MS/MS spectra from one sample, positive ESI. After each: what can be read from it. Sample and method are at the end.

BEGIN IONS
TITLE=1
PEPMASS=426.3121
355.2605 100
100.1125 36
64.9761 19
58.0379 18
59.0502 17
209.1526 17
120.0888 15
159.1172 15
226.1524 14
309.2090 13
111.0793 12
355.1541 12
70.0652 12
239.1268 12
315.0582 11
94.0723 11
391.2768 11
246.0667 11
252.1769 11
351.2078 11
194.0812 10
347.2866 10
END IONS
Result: By mass alone: 159.1172 C12H15+, 100.1125 C6H14N+, 70.0652 C4H8N+, 59.0502 C3H7O+. Tentative formulas, best first: C26H40N3O2+, score 0.13. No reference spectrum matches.

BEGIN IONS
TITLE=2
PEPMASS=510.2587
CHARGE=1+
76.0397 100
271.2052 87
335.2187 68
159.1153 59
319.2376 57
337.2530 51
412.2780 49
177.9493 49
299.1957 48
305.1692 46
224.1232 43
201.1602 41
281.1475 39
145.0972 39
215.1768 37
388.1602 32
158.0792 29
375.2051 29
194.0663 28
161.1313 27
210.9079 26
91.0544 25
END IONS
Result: By mass alone: 91.0544 C7H7+, 76.0397 C2H6NO2+. No formula scored well. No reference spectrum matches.

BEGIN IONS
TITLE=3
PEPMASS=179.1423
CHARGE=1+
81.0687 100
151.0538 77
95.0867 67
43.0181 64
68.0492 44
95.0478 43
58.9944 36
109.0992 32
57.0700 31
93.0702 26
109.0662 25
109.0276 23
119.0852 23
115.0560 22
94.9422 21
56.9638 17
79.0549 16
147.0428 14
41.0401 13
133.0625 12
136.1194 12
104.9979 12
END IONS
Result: Ion formula probably C12H19O+.

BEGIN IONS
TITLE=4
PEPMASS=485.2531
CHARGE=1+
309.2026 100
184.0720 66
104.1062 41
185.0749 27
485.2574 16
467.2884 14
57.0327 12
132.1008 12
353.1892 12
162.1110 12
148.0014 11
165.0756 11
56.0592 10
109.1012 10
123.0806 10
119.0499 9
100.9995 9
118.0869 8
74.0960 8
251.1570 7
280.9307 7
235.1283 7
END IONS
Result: By mass alone: 118.0869 C5H12NO2+, 109.1012 C8H13+, 104.1062 C5H14NO+, 74.0960 C4H12N+, 57.0327 C3H5O+. No formula scored well. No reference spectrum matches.

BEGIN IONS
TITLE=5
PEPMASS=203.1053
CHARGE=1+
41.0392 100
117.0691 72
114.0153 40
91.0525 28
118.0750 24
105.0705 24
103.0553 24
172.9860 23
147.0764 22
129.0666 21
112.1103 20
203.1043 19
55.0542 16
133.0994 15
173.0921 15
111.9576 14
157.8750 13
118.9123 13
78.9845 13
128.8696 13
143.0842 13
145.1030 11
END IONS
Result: Losses from the precursor: C2H4O2 to 143.0842. By mass alone: 105.0705 C8H9+, 55.0542 C4H7+, 41.0392 C3H5+. No formula scored well. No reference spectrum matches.

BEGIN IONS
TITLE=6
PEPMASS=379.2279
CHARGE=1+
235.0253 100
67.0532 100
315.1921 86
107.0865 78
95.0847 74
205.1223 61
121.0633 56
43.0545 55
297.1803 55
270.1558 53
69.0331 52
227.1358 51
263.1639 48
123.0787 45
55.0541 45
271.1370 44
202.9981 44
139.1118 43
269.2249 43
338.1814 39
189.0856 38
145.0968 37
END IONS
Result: By mass alone: 107.0865 C8H11+, 55.0541 C4H7+, 43.0545 C3H7+. No formula scored well. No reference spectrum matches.

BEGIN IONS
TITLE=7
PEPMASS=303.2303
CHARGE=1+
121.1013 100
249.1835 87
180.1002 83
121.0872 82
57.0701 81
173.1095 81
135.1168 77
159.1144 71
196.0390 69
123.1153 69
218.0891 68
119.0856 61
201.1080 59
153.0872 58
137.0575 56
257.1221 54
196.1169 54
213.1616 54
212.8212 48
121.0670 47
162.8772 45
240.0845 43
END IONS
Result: Ion formula probably C20H31O2+. Much of the strong signal is not assigned to this ion.

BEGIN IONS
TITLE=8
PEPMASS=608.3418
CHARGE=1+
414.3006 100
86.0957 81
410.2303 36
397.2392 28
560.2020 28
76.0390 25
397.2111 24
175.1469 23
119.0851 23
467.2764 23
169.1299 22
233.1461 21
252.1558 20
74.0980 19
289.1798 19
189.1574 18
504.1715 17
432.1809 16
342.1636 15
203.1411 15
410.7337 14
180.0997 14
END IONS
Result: By mass alone: 119.0851 C9H11+, 86.0957 C5H12N+, 76.0390 C2H6NO2+. No formula scored well. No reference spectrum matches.

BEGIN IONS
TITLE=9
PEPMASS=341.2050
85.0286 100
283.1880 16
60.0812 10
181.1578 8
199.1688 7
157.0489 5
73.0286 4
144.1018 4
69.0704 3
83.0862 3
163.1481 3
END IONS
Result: By mass alone: 85.0286 C4H5O2+, 60.0812 C3H10N+. Tentative formulas, best first: C17H29N2O5+, score 0.13. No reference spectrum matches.

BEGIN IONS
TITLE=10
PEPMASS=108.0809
53.0379 100 C4H5+
108.0791 99
65.0371 49
63.0229 35 C5H3+
93.0556 35
53.9783 32
92.0543 17
52.0306 13
79.0556 5
67.0540 3
80.0476 3
53.0664 3
93.0810 2
END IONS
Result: Ion formula probably C7H10N+. This spectrum alone may not be enough to confirm it.

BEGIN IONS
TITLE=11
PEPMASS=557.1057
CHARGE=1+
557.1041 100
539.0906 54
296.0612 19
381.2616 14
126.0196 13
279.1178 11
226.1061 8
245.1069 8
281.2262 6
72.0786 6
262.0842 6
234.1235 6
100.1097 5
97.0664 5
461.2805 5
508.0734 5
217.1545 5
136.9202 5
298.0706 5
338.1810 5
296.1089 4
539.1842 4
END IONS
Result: By mass alone: 126.0196 C5H4NO3+. Tentative formulas, best first: C25H21N2O13+, score 0.12. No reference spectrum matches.

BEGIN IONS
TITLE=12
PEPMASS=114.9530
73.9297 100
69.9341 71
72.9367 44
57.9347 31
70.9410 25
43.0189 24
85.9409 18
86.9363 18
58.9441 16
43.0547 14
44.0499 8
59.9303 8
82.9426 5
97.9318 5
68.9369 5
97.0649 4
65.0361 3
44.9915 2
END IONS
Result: Likely inorganic or metal-containing ion.

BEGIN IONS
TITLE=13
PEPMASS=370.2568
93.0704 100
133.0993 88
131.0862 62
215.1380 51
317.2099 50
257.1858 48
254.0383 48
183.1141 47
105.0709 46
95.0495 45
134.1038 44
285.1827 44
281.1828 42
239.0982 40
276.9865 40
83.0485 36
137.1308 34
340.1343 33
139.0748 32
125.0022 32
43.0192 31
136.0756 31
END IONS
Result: By mass alone: 131.0862 C10H11+, 105.0709 C8H9+, 93.0704 C7H9+. No formula scored well. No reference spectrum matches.

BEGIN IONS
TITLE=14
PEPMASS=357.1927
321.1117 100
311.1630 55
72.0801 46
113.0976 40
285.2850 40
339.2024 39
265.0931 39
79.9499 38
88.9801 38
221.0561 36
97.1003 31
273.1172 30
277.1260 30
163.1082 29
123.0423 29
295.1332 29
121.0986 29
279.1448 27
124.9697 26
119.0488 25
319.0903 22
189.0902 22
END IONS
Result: Losses from the precursor: C6H6 to 279.1448. By mass alone: 97.1003 C7H13+, 72.0801 C4H10N+. No formula scored well. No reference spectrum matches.

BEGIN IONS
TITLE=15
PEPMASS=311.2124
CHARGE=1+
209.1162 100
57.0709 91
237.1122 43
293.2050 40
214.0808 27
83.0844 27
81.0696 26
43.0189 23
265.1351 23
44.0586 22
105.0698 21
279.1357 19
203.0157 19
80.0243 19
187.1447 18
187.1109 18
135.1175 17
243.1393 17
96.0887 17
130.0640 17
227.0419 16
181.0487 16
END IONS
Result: By mass alone: 135.1175 C10H15+, 105.0698 C8H9+, 83.0844 C6H11+, 81.0696 C6H9+, 57.0709 C4H9+, 43.0189 C2H3O+. No formula scored well. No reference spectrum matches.

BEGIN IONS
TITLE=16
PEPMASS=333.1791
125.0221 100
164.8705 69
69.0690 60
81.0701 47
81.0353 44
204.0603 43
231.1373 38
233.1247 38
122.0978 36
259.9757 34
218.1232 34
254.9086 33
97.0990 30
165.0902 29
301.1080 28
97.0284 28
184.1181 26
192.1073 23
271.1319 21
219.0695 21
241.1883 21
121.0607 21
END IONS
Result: By mass alone: 81.0701 C6H9+, 69.0690 C5H9+. No formula scored well. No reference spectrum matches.

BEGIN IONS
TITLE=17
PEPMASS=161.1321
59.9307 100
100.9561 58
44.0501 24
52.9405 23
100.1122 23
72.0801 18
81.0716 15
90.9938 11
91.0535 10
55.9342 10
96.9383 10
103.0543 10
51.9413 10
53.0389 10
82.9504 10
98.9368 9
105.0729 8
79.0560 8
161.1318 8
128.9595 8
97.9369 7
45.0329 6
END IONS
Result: Ion formula probably C12H17+. Another ion of the same compound would help confirm this. Much of the strong signal is not assigned to this ion.

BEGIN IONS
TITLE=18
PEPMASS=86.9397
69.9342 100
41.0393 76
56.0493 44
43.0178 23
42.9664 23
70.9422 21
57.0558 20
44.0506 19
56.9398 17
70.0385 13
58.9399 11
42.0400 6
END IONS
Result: No formula scored well. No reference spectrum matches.

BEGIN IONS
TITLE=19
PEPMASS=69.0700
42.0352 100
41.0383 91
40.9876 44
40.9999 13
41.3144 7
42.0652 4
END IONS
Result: Ion formula probably C5H9+.

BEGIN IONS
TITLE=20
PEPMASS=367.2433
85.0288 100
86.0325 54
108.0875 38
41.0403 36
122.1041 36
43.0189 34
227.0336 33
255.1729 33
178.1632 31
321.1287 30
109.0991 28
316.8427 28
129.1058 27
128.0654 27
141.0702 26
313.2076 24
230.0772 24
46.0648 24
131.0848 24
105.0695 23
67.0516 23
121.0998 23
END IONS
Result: By mass alone: 141.0702 C11H9+, 105.0695 C8H9+, 85.0288 C4H5O2+, 46.0648 C2H8N+, 43.0189 C2H3O+. No formula scored well. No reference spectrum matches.

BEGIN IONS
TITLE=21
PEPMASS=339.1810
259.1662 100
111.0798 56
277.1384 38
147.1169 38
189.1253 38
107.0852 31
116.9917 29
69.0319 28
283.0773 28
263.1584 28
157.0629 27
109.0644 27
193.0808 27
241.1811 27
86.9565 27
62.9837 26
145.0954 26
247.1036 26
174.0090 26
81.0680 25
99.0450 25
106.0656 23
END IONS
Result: By mass alone: 147.1169 C11H15+, 107.0852 C8H11+, 106.0656 C7H8N+, 99.0450 C5H7O2+. No formula scored well. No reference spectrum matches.

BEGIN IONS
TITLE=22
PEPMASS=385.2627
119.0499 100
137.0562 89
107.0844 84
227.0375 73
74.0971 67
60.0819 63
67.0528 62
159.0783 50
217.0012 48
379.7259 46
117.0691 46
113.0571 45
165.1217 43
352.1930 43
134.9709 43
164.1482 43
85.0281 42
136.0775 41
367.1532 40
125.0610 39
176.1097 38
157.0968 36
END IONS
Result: By mass alone: 85.0281 C4H5O2+, 74.0971 C4H12N+, 60.0819 C3H10N+. No formula scored well. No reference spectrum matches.

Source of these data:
Organism: Homo sapiens
Instrument: 6545 Q-TOF LC/MS
Study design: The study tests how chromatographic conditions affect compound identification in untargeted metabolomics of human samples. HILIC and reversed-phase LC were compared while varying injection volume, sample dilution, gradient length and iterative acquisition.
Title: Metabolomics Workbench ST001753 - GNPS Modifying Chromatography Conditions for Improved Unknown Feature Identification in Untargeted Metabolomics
